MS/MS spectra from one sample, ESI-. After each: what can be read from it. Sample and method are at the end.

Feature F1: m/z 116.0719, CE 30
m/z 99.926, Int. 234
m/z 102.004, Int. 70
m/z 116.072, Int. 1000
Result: Composition C5H10NO2-; not identified further. A better scan would help confirm this. RT 9.3 min.

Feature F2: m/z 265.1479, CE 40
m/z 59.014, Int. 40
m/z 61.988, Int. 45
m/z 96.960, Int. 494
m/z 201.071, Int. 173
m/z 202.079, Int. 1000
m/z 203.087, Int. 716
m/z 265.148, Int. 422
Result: Composition C12H25O4S-; not identified further. Some main peaks are unassigned, so the spectrum may be mixed. RT 9.3 min.

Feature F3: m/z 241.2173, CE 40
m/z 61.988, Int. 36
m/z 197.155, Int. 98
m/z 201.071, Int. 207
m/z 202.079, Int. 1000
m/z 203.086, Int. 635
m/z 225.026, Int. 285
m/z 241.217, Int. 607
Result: Composition C15H29O2-; not identified further. Some main peaks are unassigned, so the spectrum may be mixed. RT 9.3 min.

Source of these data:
MS platform: Thermo Orbitrap Exploris 120
Run type: pooled QC
Run details: chromatography: HILIC; Atlantis Premier BEH Z-HILIC Column (2.1 × 100 mm, 1.7 μm); material: Tumor cells
Dataset: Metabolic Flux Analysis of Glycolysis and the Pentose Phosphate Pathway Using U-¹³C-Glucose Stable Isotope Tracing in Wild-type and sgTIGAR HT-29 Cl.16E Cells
